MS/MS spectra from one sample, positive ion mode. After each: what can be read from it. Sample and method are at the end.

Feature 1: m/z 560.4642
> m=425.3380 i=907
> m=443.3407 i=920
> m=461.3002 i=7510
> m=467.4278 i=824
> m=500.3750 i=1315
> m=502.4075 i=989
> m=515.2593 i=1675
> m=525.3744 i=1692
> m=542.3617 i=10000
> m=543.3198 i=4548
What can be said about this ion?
Tentative composition C35H62NO4+. A better scan would help confirm this. Some main peaks are unassigned, so the spectrum may be mixed. Elutes at 4698 s.

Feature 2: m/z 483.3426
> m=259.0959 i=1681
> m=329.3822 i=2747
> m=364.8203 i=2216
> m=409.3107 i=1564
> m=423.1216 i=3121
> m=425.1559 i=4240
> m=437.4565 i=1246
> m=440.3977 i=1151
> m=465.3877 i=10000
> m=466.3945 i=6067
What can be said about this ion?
The ion is C29H48NaO4+. Another ion of the same compound would help confirm this. Elutes at 4691 s.

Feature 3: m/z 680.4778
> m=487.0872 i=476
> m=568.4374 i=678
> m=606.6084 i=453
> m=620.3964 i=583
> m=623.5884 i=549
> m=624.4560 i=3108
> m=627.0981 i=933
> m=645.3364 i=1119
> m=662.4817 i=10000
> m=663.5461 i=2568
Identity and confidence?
Tentative composition C42H67NO4P+. Another ion of the same compound would help confirm this. Some main peaks are unassigned, so the spectrum may be mixed. Elutes at 4784 s.

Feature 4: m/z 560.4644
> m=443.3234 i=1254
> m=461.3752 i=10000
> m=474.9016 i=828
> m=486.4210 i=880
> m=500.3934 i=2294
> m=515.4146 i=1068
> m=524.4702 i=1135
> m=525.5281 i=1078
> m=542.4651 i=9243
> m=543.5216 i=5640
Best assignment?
Tentative composition C35H62NO4+. A better scan would help confirm this. Elutes at 4760 s.

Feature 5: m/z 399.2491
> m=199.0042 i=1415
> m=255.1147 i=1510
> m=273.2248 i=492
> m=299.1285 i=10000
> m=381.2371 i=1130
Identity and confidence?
The ion is C18H40O7P+. A better scan would help confirm this. Some main peaks are unassigned, so the spectrum may be mixed. Elutes at 4693 s.

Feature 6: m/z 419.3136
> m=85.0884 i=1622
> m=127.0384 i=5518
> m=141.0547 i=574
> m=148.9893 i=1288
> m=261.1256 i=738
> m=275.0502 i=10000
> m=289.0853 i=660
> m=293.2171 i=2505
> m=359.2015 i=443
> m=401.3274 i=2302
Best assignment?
Tentative composition C26H43O4+. Some main peaks are unassigned, so the spectrum may be mixed. Elutes at 4708 s.

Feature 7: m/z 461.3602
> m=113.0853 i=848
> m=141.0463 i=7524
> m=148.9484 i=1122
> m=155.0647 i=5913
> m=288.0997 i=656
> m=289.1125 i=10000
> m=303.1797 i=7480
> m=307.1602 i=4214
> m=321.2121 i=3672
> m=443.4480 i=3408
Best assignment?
The ion is C29H49O4+. A better scan would help confirm this. Some main peaks are unassigned, so the spectrum may be mixed. Elutes at 4716 s.

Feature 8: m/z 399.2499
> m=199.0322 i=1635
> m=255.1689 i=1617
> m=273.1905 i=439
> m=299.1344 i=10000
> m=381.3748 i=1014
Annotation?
The ion is C18H40O7P+. A better scan would help confirm this. Some main peaks are unassigned, so the spectrum may be mixed. Elutes at 4752 s.

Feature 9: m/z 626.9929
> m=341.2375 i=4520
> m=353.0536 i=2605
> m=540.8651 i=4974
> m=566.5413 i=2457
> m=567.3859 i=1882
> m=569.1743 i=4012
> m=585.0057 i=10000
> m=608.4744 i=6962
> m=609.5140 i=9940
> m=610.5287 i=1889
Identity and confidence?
Likely inorganic or metal-containing ion. A better scan would help confirm this. (p = 0.78). Elutes at 4783 s.

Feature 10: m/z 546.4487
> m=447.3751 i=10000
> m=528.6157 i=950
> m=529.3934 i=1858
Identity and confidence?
Tentative composition C34H60NO4+. A better scan would help confirm this. Elutes at 4694 s.

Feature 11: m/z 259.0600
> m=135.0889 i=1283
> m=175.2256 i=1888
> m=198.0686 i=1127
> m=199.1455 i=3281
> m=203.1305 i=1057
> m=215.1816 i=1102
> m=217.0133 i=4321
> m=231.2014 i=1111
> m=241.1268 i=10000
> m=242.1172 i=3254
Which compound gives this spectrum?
Precursor loses C3H6 to 217.0133. Elutes at 4705 s.

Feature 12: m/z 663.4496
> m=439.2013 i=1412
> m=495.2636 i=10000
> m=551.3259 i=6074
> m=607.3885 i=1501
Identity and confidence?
[M+H]+ of C42H63O4P, probably Tris(2,4-di-tert-butylphenyl)phosphate, CC(C)(C)c1ccc(OP(=O)(Oc2ccc(C(C)(C)C)cc2C(C)(C)C)Oc2ccc(C(C)(C)C)cc2C(C)(C)C)c(C(C)(C)C)c1. Class: Organic phosphoric acids and derivatives. (p = 0.80). Elutes at 4734 s.
Ranked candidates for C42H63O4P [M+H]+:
Tris(2,4-di-tert-butylphenyl)phosphate, CC(C)(C)c1ccc(OP(=O)(Oc2ccc(C(C)(C)C)cc2C(C)(C)C)Oc2ccc(C(C)(C)C)cc2C(C)(C)C)c(C(C)(C)C)c1 80%
tris(3,5-ditert-butylphenyl) phosphate, CC(C)(C)c1cc(OP(=O)(Oc2cc(C(C)(C)C)cc(C(C)(C)C)c2)Oc2cc(C(C)(C)C)cc(C(C)(C)C)c2)cc(C(C)(C)C)c1 4%
none of these 16%
Fragment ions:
439.2013 C26H32O4P+
495.2636 C30H40O4P+
551.3259 C34H48O4P+
607.3885 C38H56O4P+ (C4H8 lost)

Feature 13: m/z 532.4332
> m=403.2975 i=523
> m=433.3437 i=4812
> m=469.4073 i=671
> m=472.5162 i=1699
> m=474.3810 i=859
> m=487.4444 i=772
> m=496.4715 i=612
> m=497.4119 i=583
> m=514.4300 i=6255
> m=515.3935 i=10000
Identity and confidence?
Tentative composition C33H58NO4+. Elutes at 4711 s.

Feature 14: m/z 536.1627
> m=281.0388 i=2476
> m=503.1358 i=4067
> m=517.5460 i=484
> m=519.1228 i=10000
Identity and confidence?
Likely siloxane background ion. A better scan would help confirm this. (p = 0.93). Elutes at 4787 s.

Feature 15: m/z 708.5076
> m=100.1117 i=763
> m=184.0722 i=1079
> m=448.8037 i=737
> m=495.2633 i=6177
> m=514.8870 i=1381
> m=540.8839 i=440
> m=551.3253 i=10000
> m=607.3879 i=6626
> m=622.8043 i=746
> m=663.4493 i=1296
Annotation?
Precursor loses C2H7N to 663.4493. Low-mass fragments fit 100.1117 C6H14N+. Ranked ion formulas (unconfirmed): C44H71NO4P+ 0.11. Elutes at 4726 s.

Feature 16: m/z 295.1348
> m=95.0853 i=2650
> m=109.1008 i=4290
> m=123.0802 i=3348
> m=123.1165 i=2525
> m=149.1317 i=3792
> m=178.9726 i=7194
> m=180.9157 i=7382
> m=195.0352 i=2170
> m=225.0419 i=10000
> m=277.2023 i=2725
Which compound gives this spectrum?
Low-mass fragments fit 149.1317 C11H17+, 123.1165 C9H15+, 123.0802 C8H11O+, 109.1008 C8H13+, 95.0853 C7H11+. Elutes at 4696 s.

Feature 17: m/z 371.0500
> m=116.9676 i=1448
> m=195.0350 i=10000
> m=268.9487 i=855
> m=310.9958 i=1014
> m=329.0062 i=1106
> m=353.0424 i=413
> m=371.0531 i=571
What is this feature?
Ranked ion formulas (unconfirmed): C15H16FN2O4S2+ 0.36. Elutes at 4705 s.

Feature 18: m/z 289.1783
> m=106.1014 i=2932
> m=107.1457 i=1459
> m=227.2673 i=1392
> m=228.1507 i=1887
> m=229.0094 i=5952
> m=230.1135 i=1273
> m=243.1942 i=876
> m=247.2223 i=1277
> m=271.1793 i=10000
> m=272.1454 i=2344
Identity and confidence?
The ion is C18H25O3+. A better scan would help confirm this. Some main peaks are unassigned, so the spectrum may be mixed. Elutes at 4754 s.

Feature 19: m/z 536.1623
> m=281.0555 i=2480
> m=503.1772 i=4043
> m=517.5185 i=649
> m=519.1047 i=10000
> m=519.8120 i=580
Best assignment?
Likely siloxane background ion. A better scan would help confirm this. (p = 0.93). Elutes at 4726 s.

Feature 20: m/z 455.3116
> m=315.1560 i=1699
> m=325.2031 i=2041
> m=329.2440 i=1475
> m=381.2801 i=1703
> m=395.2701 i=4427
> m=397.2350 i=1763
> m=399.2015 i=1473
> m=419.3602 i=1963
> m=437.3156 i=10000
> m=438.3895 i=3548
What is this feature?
Tentative composition C27H44NaO4+. A better scan would help confirm this. Elutes at 4791 s.

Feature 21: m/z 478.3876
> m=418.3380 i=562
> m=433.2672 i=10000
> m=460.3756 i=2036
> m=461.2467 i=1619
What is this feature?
Tentative composition C29H52NO4+. Another ion of the same compound would help confirm this. Some main peaks are unassigned, so the spectrum may be mixed. Elutes at 4715 s.

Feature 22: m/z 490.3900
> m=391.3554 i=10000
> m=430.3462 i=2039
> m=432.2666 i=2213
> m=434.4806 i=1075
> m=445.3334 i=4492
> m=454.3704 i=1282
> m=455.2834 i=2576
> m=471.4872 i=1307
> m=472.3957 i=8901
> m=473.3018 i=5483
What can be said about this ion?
Precursor loses 2 H2O to 454.3704, C2H7N to 445.3334. Elutes at 4703 s.

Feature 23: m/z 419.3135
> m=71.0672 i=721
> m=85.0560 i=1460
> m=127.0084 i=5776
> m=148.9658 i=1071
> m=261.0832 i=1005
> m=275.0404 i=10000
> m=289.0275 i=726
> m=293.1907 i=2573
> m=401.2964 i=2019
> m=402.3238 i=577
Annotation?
The ion is C26H43O4+. A better scan would help confirm this. Some main peaks are unassigned, so the spectrum may be mixed. Elutes at 4769 s.

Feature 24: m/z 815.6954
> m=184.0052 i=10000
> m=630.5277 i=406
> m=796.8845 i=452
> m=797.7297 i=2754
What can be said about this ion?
Tentative composition C47H96N2O6P+. Some main peaks are unassigned, so the spectrum may be mixed. Elutes at 4696 s.

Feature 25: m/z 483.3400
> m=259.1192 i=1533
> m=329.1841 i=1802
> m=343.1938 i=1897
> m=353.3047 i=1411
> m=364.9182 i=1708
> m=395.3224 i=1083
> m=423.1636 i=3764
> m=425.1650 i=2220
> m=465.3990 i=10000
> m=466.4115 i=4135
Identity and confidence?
Tentative composition C29H48NaO4+. Another ion of the same compound would help confirm this. Elutes at 4749 s.

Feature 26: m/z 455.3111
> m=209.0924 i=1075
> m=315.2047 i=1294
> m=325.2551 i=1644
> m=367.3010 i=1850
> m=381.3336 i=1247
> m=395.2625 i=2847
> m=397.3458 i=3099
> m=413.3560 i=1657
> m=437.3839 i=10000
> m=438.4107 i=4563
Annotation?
Tentative composition C27H44NaO4+. A better scan would help confirm this. Some main peaks are unassigned, so the spectrum may be mixed. Elutes at 4728 s.

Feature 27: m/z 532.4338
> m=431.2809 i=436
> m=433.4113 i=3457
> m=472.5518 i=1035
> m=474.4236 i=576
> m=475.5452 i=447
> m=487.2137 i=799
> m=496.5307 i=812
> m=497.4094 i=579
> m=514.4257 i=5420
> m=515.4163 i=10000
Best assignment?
Tentative composition C33H58NO4+. Elutes at 4772 s.

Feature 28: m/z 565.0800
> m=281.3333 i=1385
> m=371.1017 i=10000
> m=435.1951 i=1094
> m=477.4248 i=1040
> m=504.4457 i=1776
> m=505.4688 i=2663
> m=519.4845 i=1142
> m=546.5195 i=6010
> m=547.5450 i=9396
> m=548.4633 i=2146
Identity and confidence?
Tentatively dTDP-D-glucose, Cc1cn(C2CC(O)C(COP(=O)(O)OP(=O)(O)OC3OC(CO)C(O)C(O)C3O)O2)c(=O)[nH]c1=O or a related isomer (C16H26N2O16P2, [M+H]+). Elutes at 4731 s.

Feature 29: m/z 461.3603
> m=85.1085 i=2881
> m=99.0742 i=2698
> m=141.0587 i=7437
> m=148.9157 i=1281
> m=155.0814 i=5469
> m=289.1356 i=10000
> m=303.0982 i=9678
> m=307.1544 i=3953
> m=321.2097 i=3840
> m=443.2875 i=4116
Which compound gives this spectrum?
The ion is C29H49O4+. A better scan would help confirm this. Some main peaks are unassigned, so the spectrum may be mixed. Elutes at 4777 s.

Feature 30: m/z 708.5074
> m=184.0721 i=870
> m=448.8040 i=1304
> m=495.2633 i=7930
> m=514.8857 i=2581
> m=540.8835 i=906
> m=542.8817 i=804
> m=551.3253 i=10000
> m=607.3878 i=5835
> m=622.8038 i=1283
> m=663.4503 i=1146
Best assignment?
Precursor loses C2H7N to 663.4503. Elutes at 4789 s.

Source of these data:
Organism: Mus musculus
Mass spectrometer: LTQ Orbitrap Velos
Preparation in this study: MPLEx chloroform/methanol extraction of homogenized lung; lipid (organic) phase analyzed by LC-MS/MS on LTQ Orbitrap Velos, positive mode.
Time: 1 days
Method: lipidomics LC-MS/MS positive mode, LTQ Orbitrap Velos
Material: lung
Study: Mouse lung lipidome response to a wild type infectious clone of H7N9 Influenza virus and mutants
